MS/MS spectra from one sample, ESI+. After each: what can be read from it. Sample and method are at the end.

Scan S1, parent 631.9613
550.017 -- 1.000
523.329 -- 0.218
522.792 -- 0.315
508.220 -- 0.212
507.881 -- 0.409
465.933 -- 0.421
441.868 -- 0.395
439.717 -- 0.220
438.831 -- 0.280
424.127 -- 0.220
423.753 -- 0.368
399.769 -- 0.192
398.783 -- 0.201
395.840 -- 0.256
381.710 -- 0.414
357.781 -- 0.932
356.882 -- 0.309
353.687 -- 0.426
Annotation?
Likely inorganic or metal-containing ion. RT 54.5 min.

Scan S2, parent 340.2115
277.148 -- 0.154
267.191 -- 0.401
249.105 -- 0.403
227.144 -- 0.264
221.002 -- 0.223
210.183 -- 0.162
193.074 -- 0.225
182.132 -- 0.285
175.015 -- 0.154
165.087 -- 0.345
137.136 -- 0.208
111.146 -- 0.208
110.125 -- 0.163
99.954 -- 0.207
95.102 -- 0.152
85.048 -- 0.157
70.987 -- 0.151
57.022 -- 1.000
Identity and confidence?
Ion formula probably C18H30NO5+. RT 54.5 min.

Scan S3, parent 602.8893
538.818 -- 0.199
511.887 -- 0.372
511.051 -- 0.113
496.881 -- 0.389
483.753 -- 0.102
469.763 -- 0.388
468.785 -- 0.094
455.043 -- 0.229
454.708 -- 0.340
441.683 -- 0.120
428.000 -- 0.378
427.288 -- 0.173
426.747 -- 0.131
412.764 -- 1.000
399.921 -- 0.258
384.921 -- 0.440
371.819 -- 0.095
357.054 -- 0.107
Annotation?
Likely inorganic or metal-containing ion. RT 54.5 min.

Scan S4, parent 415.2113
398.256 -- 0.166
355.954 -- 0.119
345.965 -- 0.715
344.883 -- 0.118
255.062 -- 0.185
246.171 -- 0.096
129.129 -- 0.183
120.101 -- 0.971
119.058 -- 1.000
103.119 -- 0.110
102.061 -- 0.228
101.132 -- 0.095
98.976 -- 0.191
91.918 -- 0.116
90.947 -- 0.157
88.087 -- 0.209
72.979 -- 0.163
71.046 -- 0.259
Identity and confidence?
Ion formula probably C24H31O6+. A better scan would help confirm this. Much of the strong signal is not assigned to this ion. RT 54.5 min.

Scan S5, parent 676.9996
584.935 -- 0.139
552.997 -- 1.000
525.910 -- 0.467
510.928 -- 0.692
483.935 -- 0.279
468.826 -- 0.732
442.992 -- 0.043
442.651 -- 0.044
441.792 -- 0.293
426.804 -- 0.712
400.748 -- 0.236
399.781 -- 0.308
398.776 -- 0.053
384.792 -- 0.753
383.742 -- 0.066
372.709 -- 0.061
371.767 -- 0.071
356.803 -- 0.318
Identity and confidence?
Likely inorganic or metal-containing ion. RT 54.6 min.

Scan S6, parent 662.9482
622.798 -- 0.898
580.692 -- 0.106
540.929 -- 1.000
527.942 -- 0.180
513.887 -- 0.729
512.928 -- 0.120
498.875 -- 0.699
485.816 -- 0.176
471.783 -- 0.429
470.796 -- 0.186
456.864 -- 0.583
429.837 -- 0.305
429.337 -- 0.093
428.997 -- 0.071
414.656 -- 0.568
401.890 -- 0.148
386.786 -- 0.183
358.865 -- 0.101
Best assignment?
Likely inorganic or metal-containing ion. RT 54.6 min.

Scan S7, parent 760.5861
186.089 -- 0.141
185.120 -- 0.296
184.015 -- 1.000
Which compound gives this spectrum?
Probably PC 34:1, C42H82NO8P, as [M+H]+. RT 54.6 min.
Peak assignments: 184.015 C7H7NO3P+; 185.120 C13H15N+•; 186.089 C5H17NO4P+

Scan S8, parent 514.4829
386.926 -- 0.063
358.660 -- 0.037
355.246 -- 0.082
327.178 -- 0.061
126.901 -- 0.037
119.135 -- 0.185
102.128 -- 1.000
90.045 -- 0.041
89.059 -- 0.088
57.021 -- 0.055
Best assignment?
Ion formula probably C31H64NO4+. RT 54.6 min.
Peak assignments: 102.128 C6H16N+

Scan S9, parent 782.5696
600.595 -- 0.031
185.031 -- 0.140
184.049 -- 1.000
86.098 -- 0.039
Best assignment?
Tentatively the lipid PC 36:4 (C44H80NO8P, [M+H]+). RT 54.6 min.
Peak assignments: 185.031 C7H7NO5+•

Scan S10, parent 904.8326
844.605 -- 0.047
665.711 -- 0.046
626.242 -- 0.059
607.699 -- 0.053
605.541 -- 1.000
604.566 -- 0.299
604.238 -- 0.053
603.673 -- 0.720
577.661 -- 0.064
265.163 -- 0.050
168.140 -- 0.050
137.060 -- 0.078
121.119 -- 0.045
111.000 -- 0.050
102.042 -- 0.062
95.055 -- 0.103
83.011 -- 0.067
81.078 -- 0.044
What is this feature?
The ion is C57H110NO6+. RT 54.7 min.

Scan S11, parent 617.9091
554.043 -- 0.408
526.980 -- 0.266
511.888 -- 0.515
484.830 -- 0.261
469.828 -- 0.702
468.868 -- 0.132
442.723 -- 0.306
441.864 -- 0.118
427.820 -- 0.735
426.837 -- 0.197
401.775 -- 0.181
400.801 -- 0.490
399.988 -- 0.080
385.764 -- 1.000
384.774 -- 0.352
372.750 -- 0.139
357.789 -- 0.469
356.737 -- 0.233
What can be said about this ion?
Likely inorganic or metal-containing ion. RT 54.7 min.

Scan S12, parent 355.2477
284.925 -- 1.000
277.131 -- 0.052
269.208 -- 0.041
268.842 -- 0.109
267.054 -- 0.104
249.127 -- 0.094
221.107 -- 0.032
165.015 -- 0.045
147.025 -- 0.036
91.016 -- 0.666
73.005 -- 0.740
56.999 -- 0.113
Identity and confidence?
Ion formula probably C20H35O5+. This ion alone may not settle the call. Much of the strong signal is not assigned to this ion. RT 54.7 min.

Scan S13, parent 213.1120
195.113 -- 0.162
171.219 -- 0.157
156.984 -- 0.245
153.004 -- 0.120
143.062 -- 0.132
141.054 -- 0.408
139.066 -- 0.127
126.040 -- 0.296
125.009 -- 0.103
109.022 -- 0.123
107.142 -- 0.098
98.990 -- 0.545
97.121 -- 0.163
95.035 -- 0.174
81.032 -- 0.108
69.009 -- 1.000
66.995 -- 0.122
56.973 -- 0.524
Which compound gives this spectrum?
No confident match or formula. RT 54.7 min.

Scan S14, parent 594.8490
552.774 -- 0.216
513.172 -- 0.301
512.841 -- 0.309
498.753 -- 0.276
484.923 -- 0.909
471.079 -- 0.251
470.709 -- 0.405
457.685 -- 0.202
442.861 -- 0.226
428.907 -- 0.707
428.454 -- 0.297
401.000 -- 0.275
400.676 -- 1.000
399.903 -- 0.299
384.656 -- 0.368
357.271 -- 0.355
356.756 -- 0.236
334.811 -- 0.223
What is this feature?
Likely inorganic or metal-containing ion. RT 54.7 min.

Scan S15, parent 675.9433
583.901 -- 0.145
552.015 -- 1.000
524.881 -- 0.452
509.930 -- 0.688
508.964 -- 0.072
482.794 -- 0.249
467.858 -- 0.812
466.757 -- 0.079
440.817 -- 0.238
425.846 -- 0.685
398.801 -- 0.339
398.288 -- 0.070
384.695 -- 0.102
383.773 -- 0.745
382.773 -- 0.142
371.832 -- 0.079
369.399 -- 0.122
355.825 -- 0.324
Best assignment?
Likely inorganic or metal-containing ion. RT 54.8 min.

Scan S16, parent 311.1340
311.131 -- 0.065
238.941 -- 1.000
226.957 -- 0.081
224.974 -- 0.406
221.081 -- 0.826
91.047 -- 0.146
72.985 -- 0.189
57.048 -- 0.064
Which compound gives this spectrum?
Likely siloxane background ion. A better scan would help confirm this. RT 54.8 min.

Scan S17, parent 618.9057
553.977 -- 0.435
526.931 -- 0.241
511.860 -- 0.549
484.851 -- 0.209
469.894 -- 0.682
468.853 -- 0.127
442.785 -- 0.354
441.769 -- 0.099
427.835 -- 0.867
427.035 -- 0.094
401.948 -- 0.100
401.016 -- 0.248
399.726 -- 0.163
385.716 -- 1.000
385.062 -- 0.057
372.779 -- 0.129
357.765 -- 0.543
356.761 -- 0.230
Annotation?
Likely inorganic or metal-containing ion. RT 54.9 min.

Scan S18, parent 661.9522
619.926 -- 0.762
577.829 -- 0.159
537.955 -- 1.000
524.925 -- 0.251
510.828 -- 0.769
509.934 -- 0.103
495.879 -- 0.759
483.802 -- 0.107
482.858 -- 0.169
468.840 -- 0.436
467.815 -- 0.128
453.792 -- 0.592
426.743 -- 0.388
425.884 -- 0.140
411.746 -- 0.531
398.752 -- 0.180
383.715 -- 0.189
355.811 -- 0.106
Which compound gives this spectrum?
Likely inorganic or metal-containing ion. RT 54.9 min.

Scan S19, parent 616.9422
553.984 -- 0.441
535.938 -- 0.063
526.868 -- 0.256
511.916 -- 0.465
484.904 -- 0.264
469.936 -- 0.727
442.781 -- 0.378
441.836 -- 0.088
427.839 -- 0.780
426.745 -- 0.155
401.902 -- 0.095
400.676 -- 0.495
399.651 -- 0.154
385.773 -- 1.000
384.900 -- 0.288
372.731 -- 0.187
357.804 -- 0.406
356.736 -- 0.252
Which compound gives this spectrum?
Likely inorganic or metal-containing ion. RT 55.0 min.

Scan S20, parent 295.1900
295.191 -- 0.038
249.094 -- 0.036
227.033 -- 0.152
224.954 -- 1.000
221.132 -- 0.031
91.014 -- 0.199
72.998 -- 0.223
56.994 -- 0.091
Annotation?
Likely siloxane background ion. A better scan would help confirm this. RT 55.1 min.

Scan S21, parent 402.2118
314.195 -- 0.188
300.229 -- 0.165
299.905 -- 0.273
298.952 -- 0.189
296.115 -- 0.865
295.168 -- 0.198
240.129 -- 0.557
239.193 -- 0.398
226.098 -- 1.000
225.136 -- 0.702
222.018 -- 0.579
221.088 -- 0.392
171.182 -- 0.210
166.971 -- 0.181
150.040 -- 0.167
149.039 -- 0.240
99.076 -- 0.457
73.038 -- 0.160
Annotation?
Likely siloxane background ion. A better scan would help confirm this. RT 55.1 min.

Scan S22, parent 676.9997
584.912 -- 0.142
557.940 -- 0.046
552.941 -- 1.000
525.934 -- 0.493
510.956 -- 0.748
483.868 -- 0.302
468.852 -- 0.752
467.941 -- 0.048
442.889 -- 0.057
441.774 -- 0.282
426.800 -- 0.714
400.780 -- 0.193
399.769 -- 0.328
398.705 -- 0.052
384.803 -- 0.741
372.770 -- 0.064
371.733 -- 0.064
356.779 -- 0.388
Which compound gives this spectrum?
Likely inorganic or metal-containing ion. RT 55.1 min.

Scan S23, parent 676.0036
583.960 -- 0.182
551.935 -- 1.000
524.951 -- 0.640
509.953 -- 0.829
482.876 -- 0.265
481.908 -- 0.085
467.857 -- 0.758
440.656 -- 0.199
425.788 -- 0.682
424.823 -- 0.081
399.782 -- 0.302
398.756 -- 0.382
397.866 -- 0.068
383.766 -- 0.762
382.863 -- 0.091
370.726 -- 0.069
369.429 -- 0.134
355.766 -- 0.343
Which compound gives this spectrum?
Likely inorganic or metal-containing ion. RT 55.1 min.

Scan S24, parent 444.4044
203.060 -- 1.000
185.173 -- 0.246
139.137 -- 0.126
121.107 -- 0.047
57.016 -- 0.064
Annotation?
The ion is C26H54NO4+. A better scan would help confirm this. Much of the strong signal is not assigned to this ion. RT 55.1 min.

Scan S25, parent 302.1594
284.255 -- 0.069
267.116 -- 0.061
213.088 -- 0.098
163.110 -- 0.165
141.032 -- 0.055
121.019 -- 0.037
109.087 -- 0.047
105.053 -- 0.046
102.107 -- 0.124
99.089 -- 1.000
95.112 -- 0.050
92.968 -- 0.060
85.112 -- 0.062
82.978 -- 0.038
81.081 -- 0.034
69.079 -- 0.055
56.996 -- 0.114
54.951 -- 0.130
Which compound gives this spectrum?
Ion formula probably C14H24NO6+. A better scan would help confirm this. RT 55.1 min.

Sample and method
Organism: Homo sapiens
Mass spectrometer: Orbitrap Eclipse
Run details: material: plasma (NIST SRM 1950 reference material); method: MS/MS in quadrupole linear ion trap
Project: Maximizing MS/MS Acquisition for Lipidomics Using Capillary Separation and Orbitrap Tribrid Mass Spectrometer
Keywords: lipidomics, nanoLC, tribrid instrument
